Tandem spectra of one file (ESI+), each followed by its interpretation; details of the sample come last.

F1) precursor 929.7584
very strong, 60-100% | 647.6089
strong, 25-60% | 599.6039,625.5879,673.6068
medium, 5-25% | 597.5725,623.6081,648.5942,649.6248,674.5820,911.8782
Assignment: The ion is C59H102NaO6+. This scan alone may not settle the call. It comes off at 27.6 min.

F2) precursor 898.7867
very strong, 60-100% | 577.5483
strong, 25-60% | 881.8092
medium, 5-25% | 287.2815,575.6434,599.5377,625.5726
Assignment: Best ion formula, uncertain: C57H104NO6+. This scan alone may not settle the call. It comes off at 27.6 min.

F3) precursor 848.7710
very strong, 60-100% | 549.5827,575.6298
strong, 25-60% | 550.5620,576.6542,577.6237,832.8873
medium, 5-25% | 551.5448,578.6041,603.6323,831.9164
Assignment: Best ion formula, uncertain: C53H102NO6+. It comes off at 27.6 min.

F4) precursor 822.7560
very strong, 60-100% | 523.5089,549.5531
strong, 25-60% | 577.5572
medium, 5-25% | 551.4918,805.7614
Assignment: Best ion formula, uncertain: C51H100NO6+. Likely class: Glycerolipids. This scan alone may not settle the call. It comes off at 27.6 min.
Fragment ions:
- 523.5089 C34H67O3+
- 577.5572 C38H73O3+

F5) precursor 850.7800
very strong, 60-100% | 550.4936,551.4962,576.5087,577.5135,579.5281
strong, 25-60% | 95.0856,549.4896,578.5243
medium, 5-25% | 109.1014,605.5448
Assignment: The ion is C53H102NO6+. What was isolated is the M+2 isotope of that ion. It comes off at 27.7 min.

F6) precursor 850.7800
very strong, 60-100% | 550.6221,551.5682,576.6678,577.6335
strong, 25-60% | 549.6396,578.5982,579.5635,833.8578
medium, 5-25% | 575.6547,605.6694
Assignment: Best ion formula, uncertain: C53H102NO6+. What was isolated is the M+2 isotope of that ion. It comes off at 27.7 min.

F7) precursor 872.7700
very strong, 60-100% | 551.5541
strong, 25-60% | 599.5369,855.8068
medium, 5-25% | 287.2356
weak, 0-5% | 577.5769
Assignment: The ion is C55H102NO6+. It comes off at 27.7 min.

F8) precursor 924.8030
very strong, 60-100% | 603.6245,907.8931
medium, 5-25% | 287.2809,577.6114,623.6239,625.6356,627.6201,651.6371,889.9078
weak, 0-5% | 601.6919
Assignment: Best ion formula, uncertain: C59H106NO6+. It comes off at 27.7 min.

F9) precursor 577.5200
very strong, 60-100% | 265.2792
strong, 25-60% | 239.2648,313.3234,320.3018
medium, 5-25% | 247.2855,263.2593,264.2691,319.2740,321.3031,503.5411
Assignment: The ion is C37H69O4+. This scan alone may not settle the call. It comes off at 27.7 min.

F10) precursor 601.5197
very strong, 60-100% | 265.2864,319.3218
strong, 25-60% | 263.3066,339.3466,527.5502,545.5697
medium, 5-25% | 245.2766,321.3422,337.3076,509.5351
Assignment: Best ion formula, uncertain: C39H69O4+. This scan alone may not settle the call. It comes off at 27.7 min.

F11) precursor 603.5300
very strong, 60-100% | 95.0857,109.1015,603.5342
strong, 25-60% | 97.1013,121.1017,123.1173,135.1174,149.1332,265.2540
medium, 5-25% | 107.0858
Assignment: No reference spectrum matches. Ranked ion formulas (unconfirmed): C34H71N2O6+ 0.26. Fragments with one fitting formula: 149.1332 C11H17+, 135.1174 C10H15+, 123.1173 C9H15+, 121.1017 C9H13+, 109.1015 C8H13+, 107.0858 C8H11+, 97.1013 C7H13+, 95.0857 C7H11+. It comes off at 27.7 min.

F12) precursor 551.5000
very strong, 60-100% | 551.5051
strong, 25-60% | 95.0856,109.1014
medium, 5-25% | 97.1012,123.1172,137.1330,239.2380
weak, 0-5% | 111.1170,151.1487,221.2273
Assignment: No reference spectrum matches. No formula scored well. Fragments with one fitting formula: 151.1487 C11H19+, 137.1330 C10H17+, 123.1172 C9H15+, 111.1170 C8H15+, 109.1014 C8H13+, 97.1012 C7H13+, 95.0856 C7H11+. It comes off at 27.8 min.

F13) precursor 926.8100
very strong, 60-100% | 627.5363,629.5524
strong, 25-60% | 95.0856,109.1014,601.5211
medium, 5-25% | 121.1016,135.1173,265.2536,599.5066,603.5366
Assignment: Best ion formula, uncertain: C59H106NO6+. It comes off at 27.8 min.

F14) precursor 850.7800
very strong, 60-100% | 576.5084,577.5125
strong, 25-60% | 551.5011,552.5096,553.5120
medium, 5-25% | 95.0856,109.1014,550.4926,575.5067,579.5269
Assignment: The ion is C53H102NO6+. What was isolated is the M+2 isotope of that ion. It comes off at 27.8 min.

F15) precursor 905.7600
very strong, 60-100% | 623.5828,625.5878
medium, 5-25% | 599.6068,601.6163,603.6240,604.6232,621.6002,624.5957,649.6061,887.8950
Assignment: Best ion formula, uncertain: C59H101O6+. This scan alone may not settle the call. It comes off at 27.8 min.

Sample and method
MS platform: LTQ Velos ETD
Sample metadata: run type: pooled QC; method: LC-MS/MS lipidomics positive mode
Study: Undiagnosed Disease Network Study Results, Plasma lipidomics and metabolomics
